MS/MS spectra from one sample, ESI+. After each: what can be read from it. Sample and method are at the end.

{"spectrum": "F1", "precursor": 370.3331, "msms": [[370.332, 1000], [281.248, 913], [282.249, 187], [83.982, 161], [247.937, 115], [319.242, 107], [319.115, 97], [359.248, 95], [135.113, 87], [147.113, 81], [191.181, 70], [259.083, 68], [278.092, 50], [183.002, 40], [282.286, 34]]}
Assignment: Composition C22H44NO3+; not identified further. A better scan would help confirm this. Estimated probability 0.92. RT 346 s.
Peaks: 370.332 C22H44NO3+ (precursor); 281.248 C18H33O2+ loss of C4H11NO

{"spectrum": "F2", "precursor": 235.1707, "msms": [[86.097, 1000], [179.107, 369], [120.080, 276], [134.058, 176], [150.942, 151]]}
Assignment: Mass differences fit C4H8 to 179.107. RT 356 s.

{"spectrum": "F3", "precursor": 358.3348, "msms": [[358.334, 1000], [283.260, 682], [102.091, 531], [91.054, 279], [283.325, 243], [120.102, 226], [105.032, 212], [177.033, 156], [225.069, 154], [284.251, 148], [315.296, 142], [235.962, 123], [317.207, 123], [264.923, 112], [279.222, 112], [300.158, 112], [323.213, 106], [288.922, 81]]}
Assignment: Low-mass fragments fit 120.102 C5H14NO2+, 91.054 C7H7+. Possible markers: 91.054 (benzyl or tropylium). RT 363 s.

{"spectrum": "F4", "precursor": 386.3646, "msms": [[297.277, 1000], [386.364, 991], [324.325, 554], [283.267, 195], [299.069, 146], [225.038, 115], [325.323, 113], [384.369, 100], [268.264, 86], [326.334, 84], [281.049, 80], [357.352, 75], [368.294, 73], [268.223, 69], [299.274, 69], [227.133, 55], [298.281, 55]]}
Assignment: Tentative composition C23H48NO3+. A better scan would help confirm this. Estimated probability 0.79. RT 379 s.
Peaks: 386.364 C23H48NO3+ (precursor); 324.325 C21H42NO+ loss of C2H6O2; 297.277 C19H37O2+ loss of C4H11NO; 268.264 C17H34NO+

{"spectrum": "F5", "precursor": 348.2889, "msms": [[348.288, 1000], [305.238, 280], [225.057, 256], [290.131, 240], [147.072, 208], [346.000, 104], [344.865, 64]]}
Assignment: Tentative composition C20H39NNaO2+. This ion alone may not settle the call. RT 415 s.

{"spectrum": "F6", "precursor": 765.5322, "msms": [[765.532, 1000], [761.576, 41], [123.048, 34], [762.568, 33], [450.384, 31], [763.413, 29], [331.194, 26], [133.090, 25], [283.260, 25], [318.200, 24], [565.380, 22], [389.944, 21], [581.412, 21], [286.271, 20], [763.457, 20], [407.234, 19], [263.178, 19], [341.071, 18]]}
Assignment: Tentative composition C38H78NaO13+. This ion alone may not settle the call. RT 428 s.

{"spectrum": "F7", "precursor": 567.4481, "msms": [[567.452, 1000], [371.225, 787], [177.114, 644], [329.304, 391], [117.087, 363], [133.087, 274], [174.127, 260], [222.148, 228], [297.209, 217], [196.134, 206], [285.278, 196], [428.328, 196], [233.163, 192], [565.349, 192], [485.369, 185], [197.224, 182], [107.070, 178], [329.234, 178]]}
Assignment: Low-mass fragments fit 133.087 C6H13O3+, 107.070 C4H11O3+. Possible markers: 133.087 (polyethylene glycol unit). RT 432 s.

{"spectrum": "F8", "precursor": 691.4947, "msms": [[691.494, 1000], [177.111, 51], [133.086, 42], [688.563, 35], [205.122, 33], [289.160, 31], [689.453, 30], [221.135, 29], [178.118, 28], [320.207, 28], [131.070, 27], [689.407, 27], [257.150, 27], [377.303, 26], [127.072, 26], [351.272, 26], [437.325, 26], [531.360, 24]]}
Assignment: Tentative composition C35H72NaO11+. This ion alone may not settle the call. Estimated probability 0.70. RT 446 s.
Peaks: 691.494 C35H72NaO11+ (precursor); 351.272 C18H39O6+; 205.122 C13H17O2+; 177.111 C8H17O4+; 133.086 C6H13O3+; 131.070 C6H11O3+; 127.072 C5H12NaO2+

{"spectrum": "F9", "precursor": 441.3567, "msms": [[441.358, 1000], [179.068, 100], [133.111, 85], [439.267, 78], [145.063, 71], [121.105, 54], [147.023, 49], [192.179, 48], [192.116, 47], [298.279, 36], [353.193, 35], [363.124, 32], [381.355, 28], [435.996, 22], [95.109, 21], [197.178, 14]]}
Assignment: Composition C24H50NaO5+; not identified further. This ion alone may not settle the call. RT 471 s.

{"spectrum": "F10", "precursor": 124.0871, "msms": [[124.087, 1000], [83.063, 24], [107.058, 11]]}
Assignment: Tentative composition C6H10N3+. A better scan would help confirm this. RT 495 s.

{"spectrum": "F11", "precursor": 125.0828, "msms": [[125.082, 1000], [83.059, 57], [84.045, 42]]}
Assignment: Tentative composition C5H9N4+. A better scan would help confirm this. RT 551 s.

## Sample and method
Organism or sample type: Homo sapiens
Instrument: maXis
Preparation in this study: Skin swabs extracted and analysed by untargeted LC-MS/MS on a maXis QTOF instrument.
Material: skin swab
Clinical group: psoriasis
Data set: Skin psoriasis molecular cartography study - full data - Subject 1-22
Tags: Skin, Psoriasis
